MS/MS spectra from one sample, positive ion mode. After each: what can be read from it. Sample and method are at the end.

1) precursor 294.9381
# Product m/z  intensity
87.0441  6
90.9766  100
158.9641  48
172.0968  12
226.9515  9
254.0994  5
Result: Reads as inorganic or metal-containing ion. It comes off at 7.3 min.

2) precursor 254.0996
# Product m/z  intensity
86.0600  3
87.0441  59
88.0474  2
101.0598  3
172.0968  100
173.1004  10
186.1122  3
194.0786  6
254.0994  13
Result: Tentatively 2-[acetyl(2-acetyloxyethyl)amino]ethyl acetate, CC(=O)OCCN(CCOC(C)=O)C(C)=O (C10H17NO5, [M+Na]+). Likely class: Carboxylic acids and derivatives. It comes off at 7.4 min.
Possible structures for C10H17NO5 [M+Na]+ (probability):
- 2-[acetyl(2-acetyloxyethyl)amino]ethyl acetate, CC(=O)OCCN(CCOC(C)=O)C(C)=O, p=0.65
- none of these, p=0.35
Annotated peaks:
- 87.0441 = C4H7O2+
- 172.0968 = C8H14NO3+ (loss of C2H3NaO2)
- 194.0786 = C8H13NNaO3+ (loss of C2H4O2)
- 254.0994 = C10H17NNaO5+ (precursor)

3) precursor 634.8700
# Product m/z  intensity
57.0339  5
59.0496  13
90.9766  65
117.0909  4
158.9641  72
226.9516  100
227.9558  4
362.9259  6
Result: Reads as inorganic or metal-containing ion. It comes off at 7.4 min.

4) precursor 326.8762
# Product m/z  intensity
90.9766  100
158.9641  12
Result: Reads as inorganic or metal-containing ion. It comes off at 7.4 min.

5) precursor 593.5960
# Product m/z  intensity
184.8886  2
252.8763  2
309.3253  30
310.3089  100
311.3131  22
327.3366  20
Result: [M+H]+ of C38H76N2O2; probably CCCCCCCCCCCCCCCCCC(=O)NCCNC(=O)CCCCCCCCCCCCCCCCC or a near isomer. Likely class: Fatty Acyls. It comes off at 7.4 min.
Possible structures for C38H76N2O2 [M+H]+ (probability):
- CCCCCCCCCCCCCCCCCC(=O)NCCNC(=O)CCCCCCCCCCCCCCCCC, p=0.75
- none of these, p=0.25
Annotated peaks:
- 309.3253 = C20H41N2+
- 310.3089 = C20H40NO+
- 327.3366 = C20H43N2O+

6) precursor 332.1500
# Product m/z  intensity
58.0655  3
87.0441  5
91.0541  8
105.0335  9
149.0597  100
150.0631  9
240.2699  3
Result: [M+NH4]+ of C18H18O5; probably Diethylene glycol dibenzoate, O=C(OCCOCCOC(=O)c1ccccc1)c1ccccc1 or a near isomer. Likely class: Benzene and substituted derivatives. It comes off at 7.4 min.
Possible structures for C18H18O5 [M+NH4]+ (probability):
- Diethylene glycol dibenzoate, O=C(OCCOCCOC(=O)c1ccccc1)c1ccccc1, p=0.48
- none of these, p=0.52
Annotated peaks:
- 87.0441 = C4H7O2+
- 91.0541 = C7H7+
- 105.0335 = C7H5O+
- 149.0597 = C9H9O2+

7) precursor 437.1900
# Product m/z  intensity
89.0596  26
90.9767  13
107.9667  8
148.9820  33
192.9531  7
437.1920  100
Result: Ion formula probably C24H30NaO6+. A better scan would help confirm this. It comes off at 7.4 min.

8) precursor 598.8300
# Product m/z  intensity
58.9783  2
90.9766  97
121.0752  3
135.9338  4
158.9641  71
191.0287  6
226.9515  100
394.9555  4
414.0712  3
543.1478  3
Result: Reads as inorganic or metal-containing ion. It comes off at 7.5 min.

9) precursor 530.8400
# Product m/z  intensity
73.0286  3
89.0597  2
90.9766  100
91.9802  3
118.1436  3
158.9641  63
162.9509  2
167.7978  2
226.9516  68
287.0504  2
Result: Probably not a sample metabolite as such: salt cluster ion, C5H9O12Cl2Na7K+. It comes off at 7.5 min.

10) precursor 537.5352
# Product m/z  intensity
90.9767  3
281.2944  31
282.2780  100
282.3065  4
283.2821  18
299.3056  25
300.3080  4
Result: Tentatively N-[2-(hexadecanoylamino)ethyl]hexadecanamide, CCCCCCCCCCCCCCCC(=O)NCCNC(=O)CCCCCCCCCCCCCCC or a related isomer (C34H68N2O2, [M+H]+). Likely class: Fatty Acyls. It comes off at 7.5 min.
Possible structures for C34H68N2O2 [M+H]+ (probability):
- N-[2-(hexadecanoylamino)ethyl]hexadecanamide, CCCCCCCCCCCCCCCC(=O)NCCNC(=O)CCCCCCCCCCCCCCC, p=0.68
- none of these, p=0.32
Annotated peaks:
- 281.2944 = C18H37N2+
- 282.2780 = C18H36NO+
- 299.3056 = C18H39N2O+

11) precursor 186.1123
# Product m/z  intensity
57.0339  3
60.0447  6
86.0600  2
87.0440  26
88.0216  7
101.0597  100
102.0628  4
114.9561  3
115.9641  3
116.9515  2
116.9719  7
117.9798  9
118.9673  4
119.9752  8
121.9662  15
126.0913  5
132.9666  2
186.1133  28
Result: Ion formula probably C9H16NO3+. It comes off at 7.5 min.
Annotated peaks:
- 60.0447 = C2H6NO+
- 87.0440 = C4H7O2+ (loss of C5H9NO)
- 101.0597 = C5H9O2+ (loss of C4H7NO)
- 126.0913 = C7H12NO+ (loss of C2H4O2)
- 186.1133 = C9H16NO3+ (precursor)

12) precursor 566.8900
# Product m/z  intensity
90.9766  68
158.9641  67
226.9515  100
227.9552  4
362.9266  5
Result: Reads as inorganic or metal-containing ion. It comes off at 7.5 min.

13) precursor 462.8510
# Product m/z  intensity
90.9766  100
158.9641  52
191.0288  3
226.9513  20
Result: Probably not a sample metabolite as such: salt cluster ion, C4H8O10Cl2Na6K+. It comes off at 7.5 min.

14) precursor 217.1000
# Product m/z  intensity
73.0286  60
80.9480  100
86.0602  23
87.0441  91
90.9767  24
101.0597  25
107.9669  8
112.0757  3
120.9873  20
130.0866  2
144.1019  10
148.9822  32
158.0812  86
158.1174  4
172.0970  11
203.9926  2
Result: By mass alone: 87.0441 C4H7O2+, 86.0602 C4H8NO+, 73.0286 C3H5O2+. It comes off at 7.6 min.

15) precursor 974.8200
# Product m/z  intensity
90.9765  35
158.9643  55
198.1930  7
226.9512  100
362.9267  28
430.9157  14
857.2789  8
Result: Probably not a sample metabolite as such: salt cluster ion, C14H10O24F6Na13+. It comes off at 7.6 min.

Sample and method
Organism: Homo sapiens
Mass spectrometer: Q Exactive
Study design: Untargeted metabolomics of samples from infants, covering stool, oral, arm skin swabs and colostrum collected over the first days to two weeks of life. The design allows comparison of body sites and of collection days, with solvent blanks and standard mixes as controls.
Extract: ethanol-water (9:1)
Run type: standard
Method: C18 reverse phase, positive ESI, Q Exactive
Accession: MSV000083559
